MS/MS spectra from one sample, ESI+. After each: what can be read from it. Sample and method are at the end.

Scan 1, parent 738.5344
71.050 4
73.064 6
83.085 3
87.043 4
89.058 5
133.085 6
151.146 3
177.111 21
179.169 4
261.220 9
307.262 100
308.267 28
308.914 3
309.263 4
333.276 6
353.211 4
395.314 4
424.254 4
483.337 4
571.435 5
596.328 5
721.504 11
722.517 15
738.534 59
Tentative composition C38H76NO12+. Observed at 750 s.
Annotated peaks: 738.534: C38H76NO12+ (precursor); 721.504: C38H73O12+ loss of NH3; 395.314: C24H43O4+; 353.211: C23H29O3+; 307.262: C20H35O2+; 261.220: C18H29O+; 177.111: C8H17O4+; 133.085: C6H13O3+; 87.043: C4H7O2+; 73.064: C4H9O+

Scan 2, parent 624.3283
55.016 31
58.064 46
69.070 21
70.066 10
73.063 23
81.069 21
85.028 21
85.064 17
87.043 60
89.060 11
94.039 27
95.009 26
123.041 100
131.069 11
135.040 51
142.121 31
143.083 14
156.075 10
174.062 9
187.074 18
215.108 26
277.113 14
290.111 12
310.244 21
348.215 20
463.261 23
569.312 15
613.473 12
Small ions: 89.060 C4H9O2+, 87.043 C4H7O2+, 85.028 C4H5O2+, 81.069 C6H9+, 70.066 C4H8N+, 69.070 C5H9+, 58.064 C3H8N+. Observed at 761 s.

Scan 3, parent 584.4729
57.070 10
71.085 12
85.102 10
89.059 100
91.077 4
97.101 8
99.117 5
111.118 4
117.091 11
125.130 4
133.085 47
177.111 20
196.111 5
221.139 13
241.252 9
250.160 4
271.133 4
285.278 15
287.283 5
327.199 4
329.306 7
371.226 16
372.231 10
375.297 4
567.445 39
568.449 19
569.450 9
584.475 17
[M+NH4]+ of C30H62O9; a weak lead is CCCCCCCCCCCCCCOCCOCCOCCOCCOCCOCCOCCOCCO or something close to it. Observed at 760 s.
Annotated peaks: 584.475: C30H66NO9+ (precursor); 567.445: C30H63O9+ loss of NH3; 371.226: C16H35O9+; 285.278: C18H37O2+; 241.252: C16H33O+; 221.139: C10H21O5+; 196.111: C14H14N+; 133.085: C6H13O3+; 117.091: C6H13O2+; 99.117: C7H15+; 97.101: C7H13+; 89.059: C4H9O2+; 85.102: C6H13+; 71.085: C5H11+; 57.070: C4H9+
Chance of each structure for C30H62O9 [M+NH4]+: CCCCCCCCCCCCCCOCCOCCOCCOCCOCCOCCOCCOCCO: 61%; none of these: 39%

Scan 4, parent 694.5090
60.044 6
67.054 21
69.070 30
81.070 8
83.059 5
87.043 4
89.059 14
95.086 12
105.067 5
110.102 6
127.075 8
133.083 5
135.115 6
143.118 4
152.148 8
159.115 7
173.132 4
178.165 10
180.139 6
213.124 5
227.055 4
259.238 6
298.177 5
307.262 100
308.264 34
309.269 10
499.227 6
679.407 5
C36H72NO11+; most likely C36H68O11 as [M+NH4]+. No structure assigned. This scan alone may not settle the call. Observed at 763 s.
Annotated peaks: 307.262: C20H35O2+; 227.055: C10H11O6+; 173.132: C13H17+; 127.075: C7H11O2+; 95.086: C7H11+; 89.059: C4H9O2+; 81.070: C6H9+; 69.070: C5H9+; 67.054: C5H7+
Chance of each structure for C36H68O11 [M+NH4]+: CCCCCC=CCC=CCCCCCCCC(=O)OCCOCCOCCOCCOCCOCCOCCOCCOCCO (in silico): 14%; none of these: 86%

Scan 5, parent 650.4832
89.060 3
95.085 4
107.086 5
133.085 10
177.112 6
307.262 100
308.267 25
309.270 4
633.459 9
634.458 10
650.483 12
C34H68NO10+; most likely C34H64O10 as [M+NH4]+. No structure assigned. Observed at 762 s.
Annotated peaks: 650.483: C34H68NO10+ (precursor); 633.459: C34H65O10+ loss of NH3; 307.262: C20H35O2+; 107.086: C8H11+; 95.085: C7H11+
Chance of each structure for C34H64O10 [M+NH4]+: CCCCCC=CCC=CCCCCCCCC(=O)OCCOCCOCCOCCOCCOCCOCCOCCO (in silico): 19%; none of these: 81%

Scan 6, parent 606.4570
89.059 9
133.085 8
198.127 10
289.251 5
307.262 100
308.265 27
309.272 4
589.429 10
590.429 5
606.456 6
Tentative composition C30H65NNaO9+. Another ion of the same compound would help confirm this. Observed at 762 s.
Annotated peaks: 606.456: C30H65NNaO9+ (precursor); 589.429: C30H62NaO9+ loss of NH3; 198.127: C14H16N+; 133.085: C6H13O3+; 89.059: C4H9O2+

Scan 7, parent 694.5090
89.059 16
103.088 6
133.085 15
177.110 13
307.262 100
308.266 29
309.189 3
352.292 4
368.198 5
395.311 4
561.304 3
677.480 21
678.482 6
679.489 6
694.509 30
C36H72NO11+; most likely C36H68O11 as [M+NH4]+. No structure assigned. Observed at 754 s.
Annotated peaks: 694.509: C36H72NO11+ (precursor); 677.480: C36H69O11+ loss of NH3; 307.262: C20H35O2+; 133.085: C6H13O3+; 89.059: C4H9O2+
Chance of each structure for C36H68O11 [M+NH4]+: CCCCCC=CCC=CCCCCCCCC(=O)OCCOCCOCCOCCOCCOCCOCCOCCOCCO (in silico): 20%; none of these: 80%

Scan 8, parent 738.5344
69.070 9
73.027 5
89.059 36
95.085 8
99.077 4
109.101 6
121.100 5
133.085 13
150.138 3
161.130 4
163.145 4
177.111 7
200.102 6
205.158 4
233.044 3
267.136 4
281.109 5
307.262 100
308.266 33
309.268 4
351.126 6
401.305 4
Tentative composition C36H77NNaO12+. Another ion of the same compound would help confirm this. Observed at 751 s.
Annotated peaks: 177.111: C8H17O4+; 133.085: C6H13O3+; 109.101: C8H13+; 95.085: C7H11+; 89.059: C4H9O2+; 69.070: C5H9+

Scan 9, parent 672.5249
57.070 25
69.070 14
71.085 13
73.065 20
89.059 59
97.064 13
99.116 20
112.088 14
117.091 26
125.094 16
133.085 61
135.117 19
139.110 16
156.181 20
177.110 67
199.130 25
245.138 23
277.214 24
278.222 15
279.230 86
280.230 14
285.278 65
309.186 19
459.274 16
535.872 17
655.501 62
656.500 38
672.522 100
Tentative composition C34H74NO11+. Observed at 754 s.
Annotated peaks: 672.522: C34H74NO11+ (precursor); 655.501: C34H71O11+ loss of NH3; 309.186: C21H25O2+; 285.278: C18H37O2+; 279.230: C18H31O2+; 278.222: C18H30O2+•; 245.138: C12H21O5+; 135.117: C10H15+; 133.085: C6H13O3+; 117.091: C6H13O2+; 99.116: C7H15+; 97.064: C6H9O+; 89.059: C4H9O2+; 73.065: C4H9O+; 71.085: C5H11+; 69.070: C5H9+; 57.070: C4H9+
Chance of each structure for C34H70O11 [M+NH4]+: CCCCCCCCCCCCCCOCCOCCOCCOCCOCCOCCOCCOCCOCCOCCO: 29%; CCCCCCCOCCOCCOCCOCCOCCOCCOCCOCCOCCOCCOCCCCCCC: 4%; none of these: 67%

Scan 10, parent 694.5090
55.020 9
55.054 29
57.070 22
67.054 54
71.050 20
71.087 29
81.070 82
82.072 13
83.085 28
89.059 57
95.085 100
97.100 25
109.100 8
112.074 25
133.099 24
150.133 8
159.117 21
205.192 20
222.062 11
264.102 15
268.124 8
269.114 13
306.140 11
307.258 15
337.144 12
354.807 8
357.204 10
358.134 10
C36H72NO11+; most likely C36H68O11 as [M+NH4]+. No structure assigned. This scan alone may not settle the call. Observed at 763 s.
Annotated peaks: 358.134: C12H24NO11+; 357.204: C22H29O4+; 264.102: C17H14NO2+; 222.062: C7H12NO7+; 159.117: C12H15+; 109.100: C8H13+; 95.085: C7H11+; 89.059: C4H9O2+; 83.085: C6H11+; 81.070: C6H9+; 67.054: C5H7+; 57.070: C4H9+; 55.054: C4H7+
Chance of each structure for C36H68O11 [M+NH4]+: CCCCCC=CCC=CCCCCCCCC(=O)OCCOCCOCCOCCOCCOCCOCCOCCOCCO (in silico): 14%; none of these: 86%

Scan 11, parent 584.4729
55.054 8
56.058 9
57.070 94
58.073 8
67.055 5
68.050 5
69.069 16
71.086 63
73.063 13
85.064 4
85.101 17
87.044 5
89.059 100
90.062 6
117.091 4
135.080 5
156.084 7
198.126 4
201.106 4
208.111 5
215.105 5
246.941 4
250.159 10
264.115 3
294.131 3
Tentative composition C30H66NO9+. This scan alone may not settle the call. Observed at 753 s.
Annotated peaks: 215.105: C14H15O2+; 135.080: C9H11O+; 117.091: C6H13O2+; 89.059: C4H9O2+; 87.044: C4H7O2+; 85.101: C6H13+; 71.086: C5H11+; 69.069: C5H9+; 67.055: C5H7+; 57.070: C4H9+; 55.054: C4H7+
Chance of each structure for C30H62O9 [M+NH4]+: CCCCCCCCCCCCCCOCCOCCOCCOCCOCCOCCOCCOCCO: 24%; CCCCCCCCOCCOCCOCCOCCOCCOCCOCCOCCOCCCCCC: 3%; CCCCCCCOCCOCCOCCOCCOCCOCCOCCOCCOCCCCCCC: 3%; none of these: 70%

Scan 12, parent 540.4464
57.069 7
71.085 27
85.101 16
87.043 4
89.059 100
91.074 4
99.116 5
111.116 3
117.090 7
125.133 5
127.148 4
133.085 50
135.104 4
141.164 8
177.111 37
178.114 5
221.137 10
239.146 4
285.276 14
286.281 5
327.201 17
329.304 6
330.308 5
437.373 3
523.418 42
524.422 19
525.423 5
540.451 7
[M+NH4]+ of C28H58O8; a weak lead is CCCCCCCCCCCCCCOCCOCCOCCOCCOCCOCCOCCO or something close to it. Likely class: Organooxygen compounds. Observed at 762 s.
Annotated peaks: 540.451: C28H62NO8+ (precursor); 523.418: C28H59O8+ loss of NH3; 327.201: C14H31O8+; 141.164: C10H21+; 127.148: C9H19+; 125.133: C9H17+; 117.090: C6H13O2+; 99.116: C7H15+; 87.043: C4H7O2+; 85.101: C6H13+; 71.085: C5H11+; 57.069: C4H9+
Chance of each structure for C28H58O8 [M+NH4]+: CCCCCCCCCCCCCCOCCOCCOCCOCCOCCOCCOCCO: 50%; none of these: 50%

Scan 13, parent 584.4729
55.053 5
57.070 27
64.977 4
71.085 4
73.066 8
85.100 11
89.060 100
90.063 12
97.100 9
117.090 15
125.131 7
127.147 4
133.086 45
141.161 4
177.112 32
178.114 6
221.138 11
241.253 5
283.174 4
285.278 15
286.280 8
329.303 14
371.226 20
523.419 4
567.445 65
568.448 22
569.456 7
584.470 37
[M+NH4]+ of C30H62O9; a weak lead is CCCCCCCCCCCCCCOCCOCCOCCOCCOCCOCCOCCOCCO or something close to it. Likely class: Organooxygen compounds. Observed at 755 s.
Annotated peaks: 584.470: C30H66NO9+ (precursor); 567.445: C30H63O9+ loss of NH3; 523.419: C28H59O8+ loss of C2H7NO; 371.226: C16H35O9+; 285.278: C18H37O2+; 241.253: C16H33O+; 221.138: C10H21O5+; 177.112: C8H17O4+; 133.086: C6H13O3+; 125.131: C9H17+; 117.090: C6H13O2+; 97.100: C7H13+; 89.060: C4H9O2+; 71.085: C5H11+; 57.070: C4H9+; 55.053: C4H7+
Chance of each structure for C30H62O9 [M+NH4]+: CCCCCCCCCCCCCCOCCOCCOCCOCCOCCOCCOCCOCCO: 61%; none of these: 39%

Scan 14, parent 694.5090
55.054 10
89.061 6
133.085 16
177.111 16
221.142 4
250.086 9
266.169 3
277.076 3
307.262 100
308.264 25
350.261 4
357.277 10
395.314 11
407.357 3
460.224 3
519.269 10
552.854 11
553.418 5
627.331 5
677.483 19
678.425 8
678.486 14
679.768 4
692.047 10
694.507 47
C36H72NO11+; most likely C36H68O11 as [M+NH4]+. No structure assigned. This scan alone may not settle the call. Observed at 763 s.
Annotated peaks: 694.507: C36H72NO11+ (precursor); 677.483: C36H69O11+ loss of NH3; 357.277: C24H37O2+; 307.262: C20H35O2+; 250.086: C16H12NO2+; 177.111: C8H17O4+; 133.085: C6H13O3+; 55.054: C4H7+
Chance of each structure for C36H68O11 [M+NH4]+: CCCCCC=CCC=CCCCCCCCC(=O)OCCOCCOCCOCCOCCOCCOCCOCCOCCO (in silico): 14%; none of these: 86%

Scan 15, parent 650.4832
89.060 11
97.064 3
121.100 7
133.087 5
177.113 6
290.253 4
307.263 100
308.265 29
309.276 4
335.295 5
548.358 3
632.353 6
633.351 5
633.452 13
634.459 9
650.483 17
C34H68NO10+; most likely C34H64O10 as [M+NH4]+. No structure assigned. This scan alone may not settle the call. Observed at 759 s.
Annotated peaks: 650.483: C34H68NO10+ (precursor); 335.295: C22H39O2+; 307.263: C20H35O2+; 121.100: C9H13+
Chance of each structure for C34H64O10 [M+NH4]+: CCCCCC=CCC=CCCCCCCCC(=O)OCCOCCOCCOCCOCCOCCOCCOCCO (in silico): 14%; none of these: 86%

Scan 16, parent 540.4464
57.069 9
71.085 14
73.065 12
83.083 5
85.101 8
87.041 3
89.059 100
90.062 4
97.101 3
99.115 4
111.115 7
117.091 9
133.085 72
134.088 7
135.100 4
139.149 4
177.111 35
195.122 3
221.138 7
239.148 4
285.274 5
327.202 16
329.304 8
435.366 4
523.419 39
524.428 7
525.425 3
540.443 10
[M+NH4]+ of C28H58O8; a weak lead is CCCCCCCCCCCCCCOCCOCCOCCOCCOCCOCCOCCO or something close to it. Observed at 755 s.
Annotated peaks: 540.443: C28H62NO8+ (precursor); 523.419: C28H59O8+ loss of NH3; 327.202: C14H31O8+; 117.091: C6H13O2+; 85.101: C6H13+; 73.065: C4H9O+; 71.085: C5H11+; 57.069: C4H9+
Chance of each structure for C28H58O8 [M+NH4]+: CCCCCCCCCCCCCCOCCOCCOCCOCCOCCOCCOCCO: 56%; none of these: 44%

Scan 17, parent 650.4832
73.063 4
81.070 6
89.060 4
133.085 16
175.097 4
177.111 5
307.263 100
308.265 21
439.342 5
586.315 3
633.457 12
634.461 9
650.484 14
C34H68NO10+; most likely C34H64O10 as [M+NH4]+. No structure assigned. Observed at 757 s.
Annotated peaks: 650.484: C34H68NO10+ (precursor); 633.457: C34H65O10+ loss of NH3; 307.263: C20H35O2+; 175.097: C8H15O4+; 81.070: C6H9+
Chance of each structure for C34H64O10 [M+NH4]+: CCCCCC=CCC=CCCCCCCCC(=O)OCCOCCOCCOCCOCCOCCOCCOCCO (in silico): 19%; none of these: 81%

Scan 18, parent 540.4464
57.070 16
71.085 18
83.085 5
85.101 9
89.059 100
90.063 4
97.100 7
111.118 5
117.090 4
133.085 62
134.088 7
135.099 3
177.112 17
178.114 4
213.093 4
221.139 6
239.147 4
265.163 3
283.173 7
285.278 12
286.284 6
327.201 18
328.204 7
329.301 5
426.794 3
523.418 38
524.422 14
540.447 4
[M+NH4]+ of C28H58O8; a weak lead is CCCCCCCCCCCCCCOCCOCCOCCOCCOCCOCCOCCO or something close to it. Likely class: Organooxygen compounds. Observed at 763 s.
Annotated peaks: 540.447: C28H62NO8+ (precursor); 523.418: C28H59O8+ loss of NH3; 327.201: C14H31O8+; 285.278: C18H37O2+; 283.173: C12H27O7+; 97.100: C7H13+; 85.101: C6H13+; 83.085: C6H11+; 71.085: C5H11+; 57.070: C4H9+
Chance of each structure for C28H58O8 [M+NH4]+: CCCCCCCCCCCCCCOCCOCCOCCOCCOCCOCCOCCO: 51%; none of these: 49%

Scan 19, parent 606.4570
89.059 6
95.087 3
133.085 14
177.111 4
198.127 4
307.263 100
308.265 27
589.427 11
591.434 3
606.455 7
Tentative composition C30H65NNaO9+. Another ion of the same compound would help confirm this. Observed at 761 s.
Annotated peaks: 606.455: C30H65NNaO9+ (precursor); 589.427: C30H62NaO9+ loss of NH3; 307.263: C20H35O2+; 198.127: C14H16N+; 133.085: C6H13O3+; 89.059: C4H9O2+

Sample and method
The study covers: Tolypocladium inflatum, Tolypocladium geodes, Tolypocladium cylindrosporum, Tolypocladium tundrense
MS platform: 6545 Q-TOF LC/MS
Preparation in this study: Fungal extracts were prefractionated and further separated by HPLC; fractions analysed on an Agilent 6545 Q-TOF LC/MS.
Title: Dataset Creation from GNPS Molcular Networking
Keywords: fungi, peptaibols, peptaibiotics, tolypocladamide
